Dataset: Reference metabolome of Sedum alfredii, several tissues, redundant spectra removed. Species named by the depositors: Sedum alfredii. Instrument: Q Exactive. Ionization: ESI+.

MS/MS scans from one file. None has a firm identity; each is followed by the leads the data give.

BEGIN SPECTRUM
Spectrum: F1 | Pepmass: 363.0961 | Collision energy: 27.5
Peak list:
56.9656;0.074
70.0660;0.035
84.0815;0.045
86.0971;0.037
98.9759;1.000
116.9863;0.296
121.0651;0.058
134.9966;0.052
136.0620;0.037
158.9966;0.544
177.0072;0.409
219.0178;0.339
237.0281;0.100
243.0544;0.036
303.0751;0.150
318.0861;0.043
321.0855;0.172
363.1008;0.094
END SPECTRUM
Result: Reads as calcium adduct ion (CaC13H23O9+). Estimated probability 0.58.

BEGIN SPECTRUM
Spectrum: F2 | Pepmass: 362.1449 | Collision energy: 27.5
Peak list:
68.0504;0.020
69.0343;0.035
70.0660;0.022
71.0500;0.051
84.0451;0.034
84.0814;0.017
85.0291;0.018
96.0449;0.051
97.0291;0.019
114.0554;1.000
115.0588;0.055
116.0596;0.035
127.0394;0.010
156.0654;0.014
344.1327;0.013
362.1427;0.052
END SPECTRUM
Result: Likely formula C15H23NO9 ([M+H]+, ion C15H24NO9+). Estimated probability 0.90.

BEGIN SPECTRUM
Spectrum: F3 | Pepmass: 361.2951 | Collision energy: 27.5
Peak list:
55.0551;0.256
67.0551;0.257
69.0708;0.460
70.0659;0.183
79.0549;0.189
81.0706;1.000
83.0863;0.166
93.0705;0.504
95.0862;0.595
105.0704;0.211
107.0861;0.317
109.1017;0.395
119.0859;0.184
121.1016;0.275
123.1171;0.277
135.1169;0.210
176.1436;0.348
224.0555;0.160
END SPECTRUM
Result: By mass alone: 95.0862 C7H11+, 93.0705 C7H9+, 81.0706 C6H9+. No formula scored well. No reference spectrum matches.

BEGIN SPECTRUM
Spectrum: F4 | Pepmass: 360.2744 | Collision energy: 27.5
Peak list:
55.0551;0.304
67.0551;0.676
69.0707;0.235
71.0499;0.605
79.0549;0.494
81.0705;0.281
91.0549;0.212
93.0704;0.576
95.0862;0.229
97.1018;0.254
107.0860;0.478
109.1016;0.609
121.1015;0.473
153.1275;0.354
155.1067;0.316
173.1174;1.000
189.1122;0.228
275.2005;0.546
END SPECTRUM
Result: Likely formula C19H34O5 ([M+NH4]+, ion C19H38NO5+). Estimated probability 0.82.

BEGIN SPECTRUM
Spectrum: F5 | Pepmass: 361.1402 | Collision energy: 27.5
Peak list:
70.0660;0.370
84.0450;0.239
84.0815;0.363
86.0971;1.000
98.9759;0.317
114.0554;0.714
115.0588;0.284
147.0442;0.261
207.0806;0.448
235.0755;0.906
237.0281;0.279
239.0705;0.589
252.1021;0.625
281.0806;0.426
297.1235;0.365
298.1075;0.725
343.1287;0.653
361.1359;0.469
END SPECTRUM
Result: By mass alone: 114.0554 C5H8NO2+, 86.0971 C5H12N+, 84.0815 C5H10N+. Ranked ion formulas (unconfirmed): C18H21N2O6+, score 0.71. The first would be C18H20N2O6 as [M+H]+. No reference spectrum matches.

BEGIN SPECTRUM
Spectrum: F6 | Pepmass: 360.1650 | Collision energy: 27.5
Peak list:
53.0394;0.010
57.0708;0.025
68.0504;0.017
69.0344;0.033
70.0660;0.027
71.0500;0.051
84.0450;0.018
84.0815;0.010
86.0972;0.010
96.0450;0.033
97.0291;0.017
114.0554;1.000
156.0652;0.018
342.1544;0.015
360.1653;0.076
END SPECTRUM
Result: Tentative composition C16H26NO8+. Estimated probability 0.56.

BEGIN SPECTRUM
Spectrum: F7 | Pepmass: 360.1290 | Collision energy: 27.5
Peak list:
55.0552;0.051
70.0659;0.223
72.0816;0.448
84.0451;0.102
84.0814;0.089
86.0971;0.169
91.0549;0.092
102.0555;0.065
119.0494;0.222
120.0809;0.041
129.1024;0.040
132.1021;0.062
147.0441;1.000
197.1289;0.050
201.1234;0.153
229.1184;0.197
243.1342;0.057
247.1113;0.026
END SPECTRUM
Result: Tentative composition C15H22NO9+. Estimated probability 0.73.

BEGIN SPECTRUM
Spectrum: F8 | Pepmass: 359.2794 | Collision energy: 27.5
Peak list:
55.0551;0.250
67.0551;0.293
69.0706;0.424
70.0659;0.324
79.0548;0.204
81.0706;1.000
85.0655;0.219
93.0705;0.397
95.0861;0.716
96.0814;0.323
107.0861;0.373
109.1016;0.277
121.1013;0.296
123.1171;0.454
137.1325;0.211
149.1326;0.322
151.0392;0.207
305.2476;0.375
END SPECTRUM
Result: Precursor loses 3 H2O to 305.2476. By mass alone: 123.1171 C9H15+, 95.0861 C7H11+, 81.0706 C6H9+. No formula scored well. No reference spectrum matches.

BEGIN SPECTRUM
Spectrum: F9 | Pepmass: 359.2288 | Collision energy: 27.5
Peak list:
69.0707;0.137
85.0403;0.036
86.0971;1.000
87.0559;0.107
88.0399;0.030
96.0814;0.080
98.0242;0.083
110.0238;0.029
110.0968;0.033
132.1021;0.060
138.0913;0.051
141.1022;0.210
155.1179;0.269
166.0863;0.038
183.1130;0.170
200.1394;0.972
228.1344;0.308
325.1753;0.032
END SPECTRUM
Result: Tentatively Asn-Leu-Ile, CCC(C)C(NC(=O)C(CC(C)C)NC(=O)C(N)CC(N)=O)C(=O)O or a related isomer (C16H30N4O5, [M+H]+). Likely class: Polypeptides. Estimated probability 0.52.

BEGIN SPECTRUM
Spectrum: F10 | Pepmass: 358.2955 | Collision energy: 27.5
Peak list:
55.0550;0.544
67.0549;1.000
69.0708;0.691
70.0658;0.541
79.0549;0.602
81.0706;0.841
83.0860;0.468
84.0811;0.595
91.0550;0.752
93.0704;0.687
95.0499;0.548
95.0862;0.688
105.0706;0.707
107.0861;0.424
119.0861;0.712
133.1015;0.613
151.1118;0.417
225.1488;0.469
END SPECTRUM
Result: Tentative composition C20H40NO4+. Estimated probability 0.79.

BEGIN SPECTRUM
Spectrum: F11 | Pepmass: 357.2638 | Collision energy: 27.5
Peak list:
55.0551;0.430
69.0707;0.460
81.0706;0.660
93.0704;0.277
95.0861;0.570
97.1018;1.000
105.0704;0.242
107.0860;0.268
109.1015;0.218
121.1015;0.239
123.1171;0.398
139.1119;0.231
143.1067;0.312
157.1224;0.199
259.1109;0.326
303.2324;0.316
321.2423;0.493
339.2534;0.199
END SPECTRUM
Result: Precursor loses H2O to 339.2534, 3 H2O to 303.2324. By mass alone: 97.1018 C7H13+, 95.0861 C7H11+, 81.0706 C6H9+. No formula scored well. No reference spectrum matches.

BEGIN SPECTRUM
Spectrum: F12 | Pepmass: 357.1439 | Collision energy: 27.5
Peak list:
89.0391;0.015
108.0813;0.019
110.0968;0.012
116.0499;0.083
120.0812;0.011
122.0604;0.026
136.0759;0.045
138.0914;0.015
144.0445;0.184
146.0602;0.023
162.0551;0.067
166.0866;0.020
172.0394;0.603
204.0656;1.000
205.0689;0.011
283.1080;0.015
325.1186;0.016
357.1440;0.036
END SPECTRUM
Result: Likely formula C19H20N2O5 ([M+H]+, ion C19H21N2O5+). Estimated probability 0.76.

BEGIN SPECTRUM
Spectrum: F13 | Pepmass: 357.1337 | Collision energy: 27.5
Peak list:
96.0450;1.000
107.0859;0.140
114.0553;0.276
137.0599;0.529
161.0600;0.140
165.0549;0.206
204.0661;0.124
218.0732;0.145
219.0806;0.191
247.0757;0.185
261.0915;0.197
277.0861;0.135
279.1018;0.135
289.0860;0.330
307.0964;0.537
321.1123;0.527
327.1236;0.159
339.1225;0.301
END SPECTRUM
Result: Precursor loses CH2O to 327.1236. The ion is C20H21O6+. Estimated probability 1.00.

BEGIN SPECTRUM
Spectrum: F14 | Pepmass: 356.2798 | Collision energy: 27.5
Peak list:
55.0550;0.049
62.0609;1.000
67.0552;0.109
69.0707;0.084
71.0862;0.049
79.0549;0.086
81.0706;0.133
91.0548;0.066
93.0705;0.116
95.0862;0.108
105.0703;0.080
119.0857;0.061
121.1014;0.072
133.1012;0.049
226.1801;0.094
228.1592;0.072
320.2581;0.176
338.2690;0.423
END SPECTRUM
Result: Tentatively the lipid NAE 18:2;O2 (C20H37NO4, [M+H]+). Estimated probability 0.77.

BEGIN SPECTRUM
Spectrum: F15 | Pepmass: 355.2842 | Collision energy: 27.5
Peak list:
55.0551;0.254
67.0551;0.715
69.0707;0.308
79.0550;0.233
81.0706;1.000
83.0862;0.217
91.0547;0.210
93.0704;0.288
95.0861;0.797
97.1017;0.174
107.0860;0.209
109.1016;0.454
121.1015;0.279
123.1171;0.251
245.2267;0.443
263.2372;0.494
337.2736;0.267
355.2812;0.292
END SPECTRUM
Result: Precursor loses H2O to 337.2736. Likely formula C21H38O4 ([M+H]+, ion C21H39O4+). Estimated probability 0.97.

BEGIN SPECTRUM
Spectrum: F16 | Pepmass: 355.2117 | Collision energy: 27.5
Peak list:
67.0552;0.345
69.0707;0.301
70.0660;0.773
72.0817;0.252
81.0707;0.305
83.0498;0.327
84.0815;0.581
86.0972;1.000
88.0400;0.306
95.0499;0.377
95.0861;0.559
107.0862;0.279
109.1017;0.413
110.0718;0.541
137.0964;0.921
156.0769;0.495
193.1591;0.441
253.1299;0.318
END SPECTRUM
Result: Precursor loses C6H10O5 to 193.1591. By mass alone: 137.0964 C9H13O+, 86.0972 C5H12N+, 84.0815 C5H10N+. No formula scored well. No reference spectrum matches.

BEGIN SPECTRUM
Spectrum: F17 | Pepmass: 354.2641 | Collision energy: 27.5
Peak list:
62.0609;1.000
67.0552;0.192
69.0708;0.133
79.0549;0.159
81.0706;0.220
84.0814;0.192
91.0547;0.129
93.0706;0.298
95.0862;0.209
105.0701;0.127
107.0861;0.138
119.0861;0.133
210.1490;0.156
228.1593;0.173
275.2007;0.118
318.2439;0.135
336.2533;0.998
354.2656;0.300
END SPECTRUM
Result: Precursor loses 2 H2O to 318.2439. Likely formula C20H35NO4 ([M+H]+, ion C20H36NO4+). Estimated probability 0.79.

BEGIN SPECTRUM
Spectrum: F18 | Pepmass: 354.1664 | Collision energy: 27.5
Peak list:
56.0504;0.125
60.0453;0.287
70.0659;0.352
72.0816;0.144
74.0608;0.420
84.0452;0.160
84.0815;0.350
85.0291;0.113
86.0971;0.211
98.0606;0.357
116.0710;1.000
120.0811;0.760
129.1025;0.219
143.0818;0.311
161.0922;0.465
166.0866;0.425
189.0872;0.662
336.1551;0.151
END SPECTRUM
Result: [M+H]+ of C16H23N3O6; probably Ser-Thr-Phe, CC(O)C(NC(=O)C(N)CO)C(=O)NC(Cc1ccccc1)C(=O)O or a near isomer. Likely class: Polypeptides. Estimated probability 0.73.
Structure candidates for C16H23N3O6 [M+H]+, most likely first: Ser-Thr-Phe, CC(O)C(NC(=O)C(N)CO)C(=O)NC(Cc1ccccc1)C(=O)O (0.73) | not listed (0.27)

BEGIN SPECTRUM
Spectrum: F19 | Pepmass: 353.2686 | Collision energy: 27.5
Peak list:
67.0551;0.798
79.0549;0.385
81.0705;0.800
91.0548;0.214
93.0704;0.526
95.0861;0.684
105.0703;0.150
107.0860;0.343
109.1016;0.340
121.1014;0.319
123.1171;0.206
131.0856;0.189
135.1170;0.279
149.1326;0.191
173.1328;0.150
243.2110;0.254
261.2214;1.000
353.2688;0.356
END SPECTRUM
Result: Tentatively the lipid MG 18:3 (C21H36O4, [M+H]+). Estimated probability 0.57.

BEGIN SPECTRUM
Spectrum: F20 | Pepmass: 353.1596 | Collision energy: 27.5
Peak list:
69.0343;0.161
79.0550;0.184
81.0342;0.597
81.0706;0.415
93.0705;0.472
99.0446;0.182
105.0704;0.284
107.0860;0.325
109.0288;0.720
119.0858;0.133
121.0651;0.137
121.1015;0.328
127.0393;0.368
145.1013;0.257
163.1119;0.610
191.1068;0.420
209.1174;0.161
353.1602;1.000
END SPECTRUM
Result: Precursor loses C6H10O5 to 191.1068. Likely formula C18H24O7 ([M+H]+, ion C18H25O7+). Estimated probability 0.84.

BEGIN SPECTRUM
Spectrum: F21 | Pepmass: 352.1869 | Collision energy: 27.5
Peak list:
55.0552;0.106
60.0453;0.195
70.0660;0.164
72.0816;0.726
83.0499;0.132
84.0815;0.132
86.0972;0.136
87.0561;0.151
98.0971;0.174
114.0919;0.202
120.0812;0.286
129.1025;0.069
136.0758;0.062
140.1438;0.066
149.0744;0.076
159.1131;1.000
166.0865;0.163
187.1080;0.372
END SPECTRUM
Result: Tentatively Val-Ser-Phe, CC(C)C(N)C(=O)NC(CO)C(=O)NC(Cc1ccccc1)C(=O)O or a related isomer (C17H25N3O5, [M+H]+). Likely class: Polypeptides. Estimated probability 0.66.
Structure candidates for C17H25N3O5 [M+H]+, most likely first: Val-Ser-Phe, CC(C)C(N)C(=O)NC(CO)C(=O)NC(Cc1ccccc1)C(=O)O (0.66) | Ser-Val-Phe, CC(C)C(NC(=O)C(N)CO)C(=O)NC(Cc1ccccc1)C(=O)O (0.04) | not listed (0.30)

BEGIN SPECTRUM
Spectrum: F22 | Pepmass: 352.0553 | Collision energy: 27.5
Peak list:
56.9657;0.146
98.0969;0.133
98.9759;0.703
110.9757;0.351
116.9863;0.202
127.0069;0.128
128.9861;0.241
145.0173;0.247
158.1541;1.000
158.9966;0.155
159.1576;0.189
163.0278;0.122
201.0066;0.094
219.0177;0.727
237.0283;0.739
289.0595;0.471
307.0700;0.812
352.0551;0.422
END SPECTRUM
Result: By mass alone: 98.0969 C6H12N+. No formula scored well. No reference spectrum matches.

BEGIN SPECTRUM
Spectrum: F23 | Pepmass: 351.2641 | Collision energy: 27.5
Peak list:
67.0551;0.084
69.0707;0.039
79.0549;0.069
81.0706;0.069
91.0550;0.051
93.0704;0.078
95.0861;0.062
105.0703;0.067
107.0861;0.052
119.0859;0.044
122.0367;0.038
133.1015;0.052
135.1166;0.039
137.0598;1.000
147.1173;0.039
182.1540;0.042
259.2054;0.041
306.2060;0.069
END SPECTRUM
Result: Tentative composition C20H35N2O3+. Estimated probability 0.63.
Structure candidates for C20H31NO3 [M+NH4]+, most likely first: N-[(4-hydroxy-3-methoxyphenyl)methyl]dodec-9-enamide, CCC=CCCCCCCCC(=O)NCc1ccc(O)c(OC)c1 (0.14) | N-[(4-ethoxy-3-methoxyphenyl)methyl]-8-methylnon-6-enamide, CCOc1ccc(CNC(=O)CCCCC=CC(C)C)cc1OC (0.10) | not listed (0.76)

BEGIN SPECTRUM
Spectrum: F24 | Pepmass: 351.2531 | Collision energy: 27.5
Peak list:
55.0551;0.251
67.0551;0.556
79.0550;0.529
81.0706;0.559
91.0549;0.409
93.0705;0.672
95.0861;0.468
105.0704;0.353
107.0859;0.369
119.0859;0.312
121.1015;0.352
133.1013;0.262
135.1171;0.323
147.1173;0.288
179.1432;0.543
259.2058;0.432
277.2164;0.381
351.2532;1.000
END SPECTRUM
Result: Tentatively the lipid MG 18:3;O (C21H36O5, [M+H-H2O]+). Estimated probability 0.64.

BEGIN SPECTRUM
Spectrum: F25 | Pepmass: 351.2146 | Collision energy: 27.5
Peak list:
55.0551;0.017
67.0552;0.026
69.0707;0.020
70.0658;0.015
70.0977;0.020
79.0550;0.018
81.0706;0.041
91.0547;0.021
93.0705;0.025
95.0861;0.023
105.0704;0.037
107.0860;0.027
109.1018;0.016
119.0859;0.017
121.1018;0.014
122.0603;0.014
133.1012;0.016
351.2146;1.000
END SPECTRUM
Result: By mass alone: 107.0860 C8H11+, 105.0704 C8H9+, 81.0706 C6H9+. No formula scored well. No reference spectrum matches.
